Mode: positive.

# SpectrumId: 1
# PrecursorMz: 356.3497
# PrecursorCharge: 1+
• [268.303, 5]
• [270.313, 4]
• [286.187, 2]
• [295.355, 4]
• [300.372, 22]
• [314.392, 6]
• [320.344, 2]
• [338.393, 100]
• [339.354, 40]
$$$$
Ion formula probably C22H46NO2+. This scan alone may not settle the call. Much of the strong signal is not assigned to this ion. Retention time: 34.2 min.

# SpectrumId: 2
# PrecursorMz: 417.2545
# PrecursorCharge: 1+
• [149.060, 3]
• [249.068, 14] = C13H14O3P+
• [305.130, 62] = C17H22O3P+
• [361.193, 100] = C21H30O3P+ (C4H8 lost)
• [417.255, 2] = C25H38O3P+ precursor
$$$$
C25H38O3P+; most likely C25H37O3P as [M+H]+. No structure assigned. Likely class: Benzene and substituted derivatives. Retention time: 34.4 min.
Chance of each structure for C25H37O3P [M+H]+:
CC(C)(C)c1ccc(OP(C)(=O)Oc2ccc(C(C)(C)C)cc2C(C)(C)C)cc1 (in silico) 0.08
Cc1ccc(OP(O)Oc2ccc(C(C)(C)C)cc2C(C)(C)C)c(C(C)(C)C)c1 0.05
Cc1cc(C(C)(C)C)ccc1OP(O)Oc1ccc(C(C)(C)C)cc1C(C)(C)C 0.04
something else 0.83

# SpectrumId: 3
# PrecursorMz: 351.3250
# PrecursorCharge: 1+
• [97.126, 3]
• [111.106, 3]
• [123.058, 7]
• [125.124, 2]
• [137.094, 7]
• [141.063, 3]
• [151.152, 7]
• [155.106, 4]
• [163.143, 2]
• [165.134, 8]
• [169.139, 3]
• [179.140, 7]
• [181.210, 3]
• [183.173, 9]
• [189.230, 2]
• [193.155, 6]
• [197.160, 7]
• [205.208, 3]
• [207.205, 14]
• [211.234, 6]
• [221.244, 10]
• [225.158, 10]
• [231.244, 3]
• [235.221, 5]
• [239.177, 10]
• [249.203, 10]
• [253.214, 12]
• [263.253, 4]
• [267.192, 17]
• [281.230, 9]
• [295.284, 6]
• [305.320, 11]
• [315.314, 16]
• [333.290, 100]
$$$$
Composition C23H43O2+; not identified further. This scan alone may not settle the call. Much of the strong signal is not assigned to this ion. Retention time: 35.1 min.

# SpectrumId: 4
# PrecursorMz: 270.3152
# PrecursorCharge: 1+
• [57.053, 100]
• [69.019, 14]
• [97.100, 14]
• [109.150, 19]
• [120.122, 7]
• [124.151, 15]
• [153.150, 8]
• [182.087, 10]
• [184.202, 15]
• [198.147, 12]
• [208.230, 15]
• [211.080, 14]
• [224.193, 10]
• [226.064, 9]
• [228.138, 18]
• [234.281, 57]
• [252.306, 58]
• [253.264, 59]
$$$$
Composition C18H40N+; not identified further. Retention time: 33.0 min.

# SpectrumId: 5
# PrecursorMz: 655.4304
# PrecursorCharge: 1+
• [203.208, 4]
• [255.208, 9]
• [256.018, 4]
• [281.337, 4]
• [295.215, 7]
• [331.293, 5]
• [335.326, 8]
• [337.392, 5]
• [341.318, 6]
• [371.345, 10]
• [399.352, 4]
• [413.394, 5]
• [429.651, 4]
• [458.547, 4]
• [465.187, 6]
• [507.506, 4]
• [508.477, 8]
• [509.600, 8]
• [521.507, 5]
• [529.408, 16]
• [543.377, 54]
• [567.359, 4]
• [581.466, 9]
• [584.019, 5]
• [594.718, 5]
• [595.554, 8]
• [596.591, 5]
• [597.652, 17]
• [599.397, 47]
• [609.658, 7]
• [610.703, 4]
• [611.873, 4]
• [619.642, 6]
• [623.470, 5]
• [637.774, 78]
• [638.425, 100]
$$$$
Ion formula probably C38H59N2O7+. This ion alone may not settle the call. Retention time: 34.6 min.

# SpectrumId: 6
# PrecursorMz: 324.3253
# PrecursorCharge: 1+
• [93.070, 1] = C7H9+
• [95.085, 5] = C7H11+
• [97.064, 1] = C6H9O+
• [97.101, 5] = C7H13+
• [99.080, 1] = C6H11O+
• [101.059, 1]
• [107.085, 1] = C8H11+
• [109.101, 4] = C8H13+
• [111.080, 1] = C7H11O+
• [111.117, 2] = C8H15+
• [113.096, 1] = C7H13O+
• [115.075, 1]
• [121.101, 2] = C9H13+
• [123.117, 4] = C9H15+
• [125.096, 1] = C8H13O+
• [125.133, 1] = C9H17+
• [135.080, 2]
• [135.117, 2] = C10H15+
• [137.133, 2] = C10H17+
• [139.112, 1] = C9H15O+
• [149.132, 3] = C11H17+
• [151.148, 1] = C11H19+
• [153.127, 1]
• [163.148, 1] = C12H19+
• [165.164, 1]
• [173.095, 1]
• [177.164, 1] = C13H21+
• [268.264, 1]
• [282.316, 3] = C19H40N+ (C2H2O lost)
• [283.319, 1]
• [289.289, 3] = C21H37+ (H2O + NH3 lost)
• [307.299, 17] = C21H39O+ (NH3 lost)
• [324.326, 100] = C21H42NO+ precursor
$$$$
Tentatively the lipid FA 21:1 amide (C21H41NO, [M+H]+). Retention time: 33.7 min.

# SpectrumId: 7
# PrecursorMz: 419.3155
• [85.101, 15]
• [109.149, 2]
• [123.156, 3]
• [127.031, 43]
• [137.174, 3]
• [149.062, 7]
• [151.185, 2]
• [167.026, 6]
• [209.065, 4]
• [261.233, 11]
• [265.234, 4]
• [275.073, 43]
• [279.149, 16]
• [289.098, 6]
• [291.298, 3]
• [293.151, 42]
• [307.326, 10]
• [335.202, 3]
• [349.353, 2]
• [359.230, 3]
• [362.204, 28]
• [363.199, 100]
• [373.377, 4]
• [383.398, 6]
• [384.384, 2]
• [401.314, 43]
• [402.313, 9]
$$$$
Ion formula probably C26H43O4+. This scan alone may not settle the call. Much of the strong signal is not assigned to this ion. Retention time: 34.8 min.

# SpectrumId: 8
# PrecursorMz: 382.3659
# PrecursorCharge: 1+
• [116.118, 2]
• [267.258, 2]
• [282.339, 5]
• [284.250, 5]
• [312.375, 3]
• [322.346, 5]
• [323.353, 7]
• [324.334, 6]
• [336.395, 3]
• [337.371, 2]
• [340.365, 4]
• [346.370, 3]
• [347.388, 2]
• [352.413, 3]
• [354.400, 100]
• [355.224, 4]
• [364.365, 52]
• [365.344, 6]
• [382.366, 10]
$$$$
Composition C24H48NO2+; not identified further. This scan alone may not settle the call. Much of the strong signal is not assigned to this ion. Retention time: 33.6 min.

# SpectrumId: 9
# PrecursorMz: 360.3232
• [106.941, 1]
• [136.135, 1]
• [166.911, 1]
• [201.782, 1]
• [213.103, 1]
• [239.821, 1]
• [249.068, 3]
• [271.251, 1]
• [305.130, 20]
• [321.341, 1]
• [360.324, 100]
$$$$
Composition C22H43NNaO+; not identified further. This ion alone may not settle the call. Retention time: 35.1 min.

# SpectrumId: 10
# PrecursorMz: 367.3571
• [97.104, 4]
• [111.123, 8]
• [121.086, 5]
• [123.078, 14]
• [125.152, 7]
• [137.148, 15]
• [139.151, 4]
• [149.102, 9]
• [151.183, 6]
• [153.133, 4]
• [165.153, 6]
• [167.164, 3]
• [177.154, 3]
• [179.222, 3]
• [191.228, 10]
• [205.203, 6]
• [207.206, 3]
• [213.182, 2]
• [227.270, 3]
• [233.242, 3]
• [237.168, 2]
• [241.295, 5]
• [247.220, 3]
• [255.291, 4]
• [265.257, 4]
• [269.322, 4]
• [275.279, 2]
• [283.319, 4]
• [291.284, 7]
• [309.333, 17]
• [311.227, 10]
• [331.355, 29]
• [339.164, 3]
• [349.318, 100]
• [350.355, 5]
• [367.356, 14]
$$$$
Composition C24H47O2+; not identified further. This scan alone may not settle the call. Much of the strong signal is not assigned to this ion. Retention time: 34.9 min.

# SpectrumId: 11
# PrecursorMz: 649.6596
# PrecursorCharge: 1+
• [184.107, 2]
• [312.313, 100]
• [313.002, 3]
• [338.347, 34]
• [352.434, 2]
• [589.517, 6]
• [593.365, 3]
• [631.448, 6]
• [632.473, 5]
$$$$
Ion formula probably C42H85N2O2+. Retention time: 35.2 min.

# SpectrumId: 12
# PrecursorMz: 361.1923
• [249.068, 50] = C13H14O3P+
• [305.130, 100] = C17H22O3P+ (C4H8 lost)
• [361.193, 67] = C21H30O3P+ precursor
$$$$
Ion formula probably C21H30O3P+. Retention time: 34.3 min.
Chance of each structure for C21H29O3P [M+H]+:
CC(C)(C)c1ccc(OP(C)(=O)Oc2ccc(C(C)(C)C)cc2)cc1 0.13
CC(C)(C)c1ccccc1OP(C)(=O)Oc1ccccc1C(C)(C)C (in silico) 0.03
something else 0.84

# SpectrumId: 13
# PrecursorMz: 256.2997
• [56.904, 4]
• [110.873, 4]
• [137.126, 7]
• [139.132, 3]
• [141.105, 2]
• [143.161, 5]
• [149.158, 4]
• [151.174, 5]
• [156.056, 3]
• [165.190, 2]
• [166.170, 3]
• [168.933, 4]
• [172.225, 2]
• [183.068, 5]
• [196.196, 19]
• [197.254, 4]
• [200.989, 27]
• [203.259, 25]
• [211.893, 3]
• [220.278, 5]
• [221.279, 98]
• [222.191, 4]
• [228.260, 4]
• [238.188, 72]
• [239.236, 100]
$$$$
Ion formula probably C17H38N+. Much of the strong signal is not assigned to this ion. Retention time: 33.6 min.

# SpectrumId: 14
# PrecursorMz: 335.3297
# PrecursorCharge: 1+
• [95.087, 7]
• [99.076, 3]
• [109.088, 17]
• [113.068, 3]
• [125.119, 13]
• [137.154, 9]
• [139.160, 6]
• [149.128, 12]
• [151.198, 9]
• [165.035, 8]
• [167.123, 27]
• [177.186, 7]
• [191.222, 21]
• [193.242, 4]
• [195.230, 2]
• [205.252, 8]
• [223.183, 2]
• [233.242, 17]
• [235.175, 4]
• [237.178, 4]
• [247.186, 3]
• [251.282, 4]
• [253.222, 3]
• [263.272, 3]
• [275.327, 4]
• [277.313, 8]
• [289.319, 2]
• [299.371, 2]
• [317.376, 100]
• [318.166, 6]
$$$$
Composition C23H43O+; not identified further. This scan alone may not settle the call. Much of the strong signal is not assigned to this ion. Retention time: 33.7 min.

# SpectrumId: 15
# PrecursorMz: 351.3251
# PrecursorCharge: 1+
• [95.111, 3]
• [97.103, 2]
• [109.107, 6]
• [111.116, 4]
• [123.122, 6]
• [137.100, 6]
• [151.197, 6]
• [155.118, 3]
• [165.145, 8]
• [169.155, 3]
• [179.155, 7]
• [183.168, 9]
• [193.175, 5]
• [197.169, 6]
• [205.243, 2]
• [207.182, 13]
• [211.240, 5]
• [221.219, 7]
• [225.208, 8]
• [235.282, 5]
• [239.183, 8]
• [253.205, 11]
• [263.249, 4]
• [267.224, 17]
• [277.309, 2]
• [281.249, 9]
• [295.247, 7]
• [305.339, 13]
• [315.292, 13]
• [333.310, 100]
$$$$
Ion formula probably C23H43O2+. This scan alone may not settle the call. Retention time: 33.0 min.

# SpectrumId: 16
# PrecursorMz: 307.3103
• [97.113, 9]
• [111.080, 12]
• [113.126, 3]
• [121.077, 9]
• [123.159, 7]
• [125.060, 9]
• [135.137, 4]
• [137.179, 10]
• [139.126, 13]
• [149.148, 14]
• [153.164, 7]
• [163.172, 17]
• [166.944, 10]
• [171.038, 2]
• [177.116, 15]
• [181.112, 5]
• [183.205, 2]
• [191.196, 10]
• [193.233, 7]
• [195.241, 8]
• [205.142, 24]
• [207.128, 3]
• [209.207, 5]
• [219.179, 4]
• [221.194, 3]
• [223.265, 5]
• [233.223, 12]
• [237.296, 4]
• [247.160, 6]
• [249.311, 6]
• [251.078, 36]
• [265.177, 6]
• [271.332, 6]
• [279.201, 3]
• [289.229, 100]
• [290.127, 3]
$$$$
Low-mass fragments fit 153.164 C11H21+. Retention time: 33.6 min.

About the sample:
Organism: Homo sapiens
MS platform: LTQ Orbitrap Velos
Preparation in this study: MPLEx chloroform/methanol extraction, lipid (organic) phase analysed by LC-MS/MS on LTQ Orbitrap Velos, HSS T3 column, positive mode.
This injection: material: primary human microvascular endothelial cells; method: lipidomics, positive mode, HSS T3 column, LTQ Orbitrap Velos; treatment: icMERS-CoV infection; extract: MPLEx chloroform phase (lipids); time: 24 h
Title: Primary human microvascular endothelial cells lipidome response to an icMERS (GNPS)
Keywords: omics, lipidomics, MERS-CoV
